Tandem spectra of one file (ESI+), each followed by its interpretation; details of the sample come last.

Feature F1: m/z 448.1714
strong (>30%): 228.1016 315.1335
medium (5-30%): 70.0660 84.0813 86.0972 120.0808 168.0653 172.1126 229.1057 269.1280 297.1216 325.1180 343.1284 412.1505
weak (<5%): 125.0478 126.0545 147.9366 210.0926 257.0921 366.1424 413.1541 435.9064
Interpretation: Losses from the precursor: 2 H2O to 412.1505. Fragments with one fitting formula: 172.1126 C12H14N+, 120.0808 C8H10N+, 86.0972 C5H12N+, 84.0813 C5H10N+. Formula candidates: C21H26N3O8+, score 0.13. It comes off at 3.4 min.

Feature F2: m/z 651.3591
strong (>30%): 86.0969 [C5H12N+] 116.0709 [C5H10NO2+] 212.1277 [C11H18NO3+] 264.1227 [C14H18NO4+] 311.1748 [C19H23N2O2+] 339.1702 [C20H23N2O3+] 341.1854 [C20H25N2O3+] 359.1960 [C20H27N2O4+] 369.1806 [C21H25N2O4+] 387.1912 [C21H27N2O5+]
medium (5-30%): 120.0810 [C8H10N+] 198.0909 [C13H12NO+] 228.1013 [C14H14NO2+] 229.1544 [C11H21N2O3+] 246.1118 [C12H14N4O2+•] 261.1602 [C15H21N2O2+] 282.1337 [C14H20NO5+] 351.1699 [C21H23N2O3+] 377.2061 405.2023 [C21H29N2O6+] 452.2550 [C28H36O5+•] 482.2642 [C24H38N2O8+•]
Interpretation: Tentative composition C32H51N4O10+. Confidence 0.64. It comes off at 3.4 min.

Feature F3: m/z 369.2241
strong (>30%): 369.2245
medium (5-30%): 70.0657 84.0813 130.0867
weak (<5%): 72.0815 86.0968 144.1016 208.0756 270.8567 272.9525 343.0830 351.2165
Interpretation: Fragments with one fitting formula: 130.0867 C6H12NO2+, 86.0968 C5H12N+, 84.0813 C5H10N+, 72.0815 C4H10N+, 70.0657 C4H8N+. Possible markers: 86.0968 (leucine or isoleucine immonium), 84.0813 (lysine or pipecolate immonium), 70.0657 (proline immonium). It comes off at 3.4 min.

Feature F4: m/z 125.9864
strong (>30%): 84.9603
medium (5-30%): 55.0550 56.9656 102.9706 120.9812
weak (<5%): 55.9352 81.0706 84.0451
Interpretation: Reads as calcium adduct ion (CaC3H4NO2+). Confidence 0.65. It comes off at 3.2 min.

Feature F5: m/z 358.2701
strong (>30%): 86.0970 [C5H12N+] 199.1804 [C11H23N2O+ (loss of C7H13NO3)]
medium (5-30%): 70.0658 [C4H8N+] 72.0815 [C4H10N+] 84.0813 [C5H10N+] 227.1753 [C12H23N2O2+ (loss of C6H13NO2)] 245.1862 [C12H25N2O3+ (loss of C6H11NO)]
weak (<5%): 87.1000 95.0492 105.0701 116.0709 [C5H10NO2+] 120.0802 [C8H10N+] 130.0859 194.0809 [C10H12NO3+ (loss of C8H24N2O)] 200.1821 288.7878 333.1543
Interpretation: Likely formula C18H35N3O4 ([M+H]+, ion C18H36N3O4+). Confidence 0.97. It comes off at 3.3 min.
Candidates for C18H35N3O4 [M+H]+, with the chance of each: Leu-leu-leu, CC(C)CC(N)C(=O)NC(CC(C)C)C(=O)NC(CC(C)C)C(=O)O: 0.15 | Ile-Ile-Ile, CCC(C)C(N)C(=O)NC(C(=O)NC(C(=O)O)C(C)CC)C(C)CC: 0.04 | other: 0.81

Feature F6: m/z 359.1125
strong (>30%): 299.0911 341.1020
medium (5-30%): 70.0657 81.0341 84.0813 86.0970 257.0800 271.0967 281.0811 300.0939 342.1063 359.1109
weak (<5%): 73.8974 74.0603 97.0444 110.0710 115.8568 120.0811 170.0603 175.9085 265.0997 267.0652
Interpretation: Losses from the precursor: H2O to 341.1020. Fragments with one fitting formula: 86.0970 C5H12N+, 84.0813 C5H10N+, 81.0341 C5H5O+, 70.0657 C4H8N+. It comes off at 3.3 min.

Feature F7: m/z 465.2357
strong (>30%): 465.2355 [C25H34N2NaO5+ precursor]
medium (5-30%): 70.0658 [C4H8N+] 86.0969 [C5H12N+] 120.0809 [C8H10N+]
weak (<5%): 60.9014 72.0814 [C4H10N+] 84.0813 [C5H10N+] 110.0716 116.0707 [C5H10NO2+] 116.1561 129.1026 [C6H13N2O+] 137.1474 174.9370 201.1230 [C9H17N2O3+] 212.1033 233.1651 [C14H21N2O+]
Interpretation: Likely formula C25H34N2O5 ([M+Na]+, ion C25H34N2NaO5+). This ion alone may not settle the call. Confidence 0.70. It comes off at 3.3 min.

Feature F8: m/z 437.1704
strong (>30%): 72.0814 [C4H10N+] 378.0965 [C21H16NO6+ (loss of C3H9N)] 420.1432 [C24H22NO6+ (loss of NH3)]
medium (5-30%): 70.0658 [C4H8N+] 84.0814 [C5H10N+] 86.0970 [C5H12N+] 120.0808 [C8H10N+] 263.0818 [C16H11N2O2+ (loss of C8H14O4)] 309.0875 [C17H13N2O4+ (loss of C7H12O2)] 348.0866 [C20H14NO5+ (loss of C4H11NO)] 349.0710 [C20H13O6+ (loss of C4H12N2)] 366.0963 379.1008 421.1464
weak (<5%): 84.9093 85.0707 91.9030 116.0710 130.0860 178.1004 200.9500 281.0902
Interpretation: Tentative composition C24H25N2O6+. Confidence 0.82. It comes off at 3.4 min.

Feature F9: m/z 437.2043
strong (>30%): 70.0657 [C4H8N+] 437.2046 [C23H30N2NaO5+ precursor]
medium (5-30%): 67.0433 72.0814 [C4H10N+] 84.0814 [C5H10N+] 86.0970 [C5H12N+] 120.0809 [C8H10N+] 338.0555 391.1282 393.7706
weak (<5%): 86.9123 287.1131 [C14H18NNaO4+•]
Interpretation: Likely formula C23H30N2O5 ([M+Na]+, ion C23H30N2NaO5+). This ion alone may not settle the call. Confidence 0.81. It comes off at 3.3 min.

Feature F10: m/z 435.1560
strong (>30%): 435.1560 [C19H28N2NaO6S+ precursor]
medium (5-30%): 70.0658 [C4H8N+] 72.0814 [C4H10N+] 86.0971 [C5H12N+] 305.0925 [C13H18N2NaO3S+ (loss of C6H10O3)]
weak (<5%): 60.0452 [C2H6NO+] 69.1006 84.0814 [C5H10N+] 100.0759 [C5H10NO+] 110.0711 116.0710 [C5H10NO2+] 120.0809 [C8H10N+] 120.9210 121.0841 129.1026 [C6H13N2O+] 146.0811 [C6H12NO3+] 180.1020 [C10H14NO2+] 259.1659 [C12H23N2O4+ (loss of C7H5NaO2S)] 285.0523 [C9H14N2NaO5S+ (loss of C10H14O)] 361.0827 [C15H18N2NaO5S+ (loss of C4H10O)] 380.0195 417.1424
Interpretation: Likely formula C19H28N2O6S ([M+Na]+, ion C19H28N2NaO6S+). A better scan would help confirm this. Confidence 0.81. It comes off at 3.2 min.
Candidates for C19H28N2O6S [M+Na]+, with the chance of each: CC(C)(CO)C(O)C(=O)NCCC(=O)NCCSC(=O)C(O)c1ccccc1 (in silico): 0.13 | CC(C)(CO)C(O)C(=O)NCCC(=O)NCCSC(=O)Cc1ccc(O)cc1 (in silico): 0.04 | other: 0.83

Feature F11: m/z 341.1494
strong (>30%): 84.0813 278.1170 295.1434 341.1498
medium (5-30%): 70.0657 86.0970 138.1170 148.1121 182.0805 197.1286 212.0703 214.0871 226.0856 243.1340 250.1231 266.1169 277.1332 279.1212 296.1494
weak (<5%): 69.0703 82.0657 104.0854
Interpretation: Losses from the precursor: CH2O2 + H2O to 277.1332. Fragments with one fitting formula: 148.1121 C10H14N+, 86.0970 C5H12N+, 84.0813 C5H10N+, 70.0657 C4H8N+. Possible markers: 86.0970 (leucine or isoleucine immonium), 84.0813 (lysine or pipecolate immonium). It comes off at 3.4 min.

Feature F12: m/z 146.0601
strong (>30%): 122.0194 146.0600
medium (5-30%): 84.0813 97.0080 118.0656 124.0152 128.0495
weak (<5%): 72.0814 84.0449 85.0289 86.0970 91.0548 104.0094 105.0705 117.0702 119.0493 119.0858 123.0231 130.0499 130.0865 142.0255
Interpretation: Composition C9H8NO+; not identified further. It comes off at 3.2 min.

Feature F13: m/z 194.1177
strong (>30%): 135.0441 [C8H7O2+ (loss of C3H9N)] 194.1175 [C11H16NO2+ precursor]
medium (5-30%): 58.0659 [C3H8N+ (loss of C8H8O2)] 153.0548
weak (<5%): 56.9656 84.0813 106.0654 107.0493 [C7H7O+ (loss of C4H9NO)] 107.9920 116.9688 136.0477 149.0597 150.0911 [C9H12NO+ (loss of C2H4O)]
Interpretation: [M]+ of C11H16NO2; best candidate, uncertain: (4-carboxyphenyl)methyl-trimethylazanium, C[N+](C)(C)Cc1ccc(C(=O)O)cc1. Confidence 0.56. It comes off at 3.1 min.
Candidates for C11H16NO2 [M]+, with the chance of each: (4-carboxyphenyl)methyl-trimethylazanium, C[N+](C)(C)Cc1ccc(C(=O)O)cc1: 0.56 | (3-carboxyphenyl)methyl-trimethylazanium, C[N+](C)(C)Cc1cccc(C(=O)O)c1: 0.06 | other: 0.38

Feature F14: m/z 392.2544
strong (>30%): 86.0969 [C5H12N+] 120.0809 [C8H10N+] 233.1649 [C14H21N2O+ (loss of C7H13NO3)]
medium (5-30%): 54.0597 70.0658 [C4H8N+] 72.0814 [C4H10N+] 84.0816 [C5H10N+] 95.0732 102.1193 132.1023 [C6H14NO2+] 149.0229 [C8H5O3+] 261.1609 [C15H21N2O2+ (loss of C6H13NO2)]
Interpretation: [M+H]+ of C21H33N3O4; a weak lead is Leu-Phe-Ile, CCC(C)C(NC(=O)C(Cc1ccccc1)NC(=O)C(N)CC(C)C)C(=O)O or something close to it. Confidence 0.53. It comes off at 3.4 min.
Candidates for C21H33N3O4 [M+H]+, with the chance of each: Ile-Phe-Ile, CCC(C)C(N)C(=O)NC(Cc1ccccc1)C(=O)NC(C(=O)O)C(C)CC: 0.09 | Leu-Phe-Ile, CCC(C)C(NC(=O)C(Cc1ccccc1)NC(=O)C(N)CC(C)C)C(=O)O: 0.07 | Leu-Phe-Leu, CC(C)CC(N)C(=O)NC(Cc1ccccc1)C(=O)NC(CC(C)C)C(=O)O: 0.05 | Ile-Phe-Leu, CCC(C)C(N)C(=O)NC(Cc1ccccc1)C(=O)NC(CC(C)C)C(=O)O: 0.03 | other: 0.76

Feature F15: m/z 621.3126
strong (>30%): 116.0709 [C5H10NO2+] 120.0809 [C8H10N+] 218.1021 [C9H16NO5+] 263.1385 [C14H19N2O3+] 331.1861 [C15H27N2O6+] 359.1795
medium (5-30%): 70.0658 [C4H8N+] 72.0815 [C4H10N+] 74.0606 [C3H8NO+] 84.0448 [C4H6NO+] 86.0970 [C5H12N+] 95.9436 117.0550 [C5H9O3+] 138.9612 190.1064 200.0907 245.1128 [C10H17N2O5+] 359.1414 [C10H23N4O10+] 434.4764 470.9255 474.5638
Interpretation: Likely formula C30H44N4O10 ([M+H]+, ion C30H45N4O10+). Confidence 0.80. It comes off at 3.4 min.

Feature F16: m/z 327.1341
strong (>30%): 84.0814 [C5H10N+] 264.1016 [C17H14NO2+ (loss of CH5NO2)] 281.1282 [C17H17N2O2+ (loss of CH2O2)]
medium (5-30%): 134.0966 [C9H12N+ (loss of C9H7NO4)] 148.0393 [C8H6NO2+ (loss of C10H13NO2)] 182.0811 [C9H12NO3+ (loss of C9H7NO)] 198.0551 [C12H8NO2+ (loss of C6H11NO2)] 212.0708 [C13H10NO2+ (loss of C5H9NO2)] 236.1070 [C16H14NO+ (loss of C2H5NO3)] 252.1018 [C16H14NO2+ (loss of C2H5NO2)] 263.1178 [C17H15N2O+ (loss of CH2O2 + H2O)] 265.1059 282.1340 327.1313 [C18H19N2O4+ precursor]
weak (<5%): 70.0658 72.0814 86.0970 120.0813 166.0865 237.1113 238.0864 253.1054
Interpretation: Likely formula C18H18N2O4 ([M+H]+, ion C18H19N2O4+). Confidence 0.83. It comes off at 3.1 min.
Candidates for C18H18N2O4 [M+H]+, with the chance of each: NC(CCCCN1C(=O)c2cccc3cccc(c23)C1=O)C(=O)O (in silico): 0.18 | other: 0.82

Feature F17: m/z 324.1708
strong (>30%): 324.1696 [C19H22N3O2+ precursor]
medium (5-30%): 70.0658 [C4H8N+] 81.0705 [C6H9+] 84.0814 [C5H10N+] 86.0971 [C5H12N+] 95.0862 [C7H11+] 107.0497 [C7H7O+] 110.0434 134.0975 [C9H12N+ (loss of C10H10N2O2)] 137.1075 [C8H13N2+ (loss of C11H9NO2)] 146.0599 [C9H8NO+ (loss of C10H14N2O)] 195.1129 [C10H15N2O2+ (loss of C9H7N)] 202.0826 261.9217
Interpretation: Likely formula C19H21N3O2 ([M+H]+, ion C19H22N3O2+). A better scan would help confirm this. Confidence 0.74. It comes off at 3.2 min.

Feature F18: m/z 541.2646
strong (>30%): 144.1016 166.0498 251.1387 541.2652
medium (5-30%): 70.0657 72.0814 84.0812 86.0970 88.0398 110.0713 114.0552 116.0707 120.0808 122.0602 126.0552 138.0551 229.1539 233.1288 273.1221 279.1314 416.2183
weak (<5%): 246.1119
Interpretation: Fragments with one fitting formula: 138.0551 C7H8NO2+, 126.0552 C6H8NO2+, 122.0602 C7H8NO+, 120.0808 C8H10N+, 116.0707 C5H10NO2+, 114.0552 C5H8NO2+, 110.0713 C5H8N3+, 88.0398 C3H6NO2+, 86.0970 C5H12N+, 84.0812 C5H10N+, 72.0814 C4H10N+, 70.0657 C4H8N+. Possible markers: 86.0970 (leucine or isoleucine immonium), 70.0657 (proline immonium). Formula candidates: C28H37N4O7+, score 0.17. It comes off at 3.4 min.

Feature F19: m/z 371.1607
strong (>30%): 371.1609 [C20H23N2O5+ precursor]
medium (5-30%): 70.0658 [C4H8N+] 84.0812 [C5H10N+] 86.0970 [C5H12N+] 144.1018 [C7H14NO2+] 194.1171 [C11H16NO2+ (loss of C9H7NO3)] 241.0984 [C14H13N2O2+ (loss of C6H10O3)] 353.1515
weak (<5%): 72.0815 [C4H10N+] 85.0850 116.0706 [C5H10NO2+] 261.0990 [C14H15NO4+•] 264.2372 297.0876 [C16H13N2O4+ (loss of C4H10O)] 327.0495 349.2265
Interpretation: Tentative composition C20H23N2O5+. Confidence 0.64. It comes off at 3.4 min.

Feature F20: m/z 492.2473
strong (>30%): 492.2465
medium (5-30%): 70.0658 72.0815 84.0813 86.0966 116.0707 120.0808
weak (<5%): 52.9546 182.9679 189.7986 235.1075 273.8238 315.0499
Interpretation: Fragments with one fitting formula: 120.0808 C8H10N+, 116.0707 C5H10NO2+, 86.0966 C5H12N+, 84.0813 C5H10N+, 72.0815 C4H10N+, 70.0658 C4H8N+. Possible markers: 120.0808 (phenylalanine immonium), 86.0966 (leucine or isoleucine immonium), 84.0813 (lysine or pipecolate immonium). It comes off at 3.3 min.

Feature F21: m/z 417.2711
strong (>30%): 417.2750 [C22H38N2NaO4+ precursor]
medium (5-30%): 70.0657 [C4H8N+] 72.0814 [C4H10N+] 84.0813 [C5H10N+] 86.0970 [C5H12N+]
weak (<5%): 50.0383 66.9522 81.0341 [C5H5O+] 84.0449 [C4H6NO+] 120.0810 [C8H10N+] 132.9572 137.0600 [C8H9O2+] 240.1591 [C13H22NO3+ (loss of C9H16NNaO)] 384.2869 399.2579
Interpretation: Likely formula C22H38N2O4 ([M+Na]+, ion C22H38N2NaO4+). This ion alone may not settle the call. Confidence 0.81. It comes off at 3.4 min.

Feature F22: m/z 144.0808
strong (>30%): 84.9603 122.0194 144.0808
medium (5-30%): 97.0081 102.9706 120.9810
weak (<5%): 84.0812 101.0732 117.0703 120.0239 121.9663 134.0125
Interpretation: Tentative composition C10H10N+. This ion alone may not settle the call. Some main peaks are unassigned, so the spectrum may be mixed. It comes off at 3.3 min.

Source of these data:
Species: Rattus norvegicus
Acquired on: Q Exactive
Material: feces
Method: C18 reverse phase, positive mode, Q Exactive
Latitude and longitude as deposited: 42.06 N, 87.67 W
Strain: Sprague Dawley
Treatment: control diet
Extract: methanol-water methanol-water (1:1)
Time: time point 1
Study: ONR Primary - Stool and Plasma
Keywords: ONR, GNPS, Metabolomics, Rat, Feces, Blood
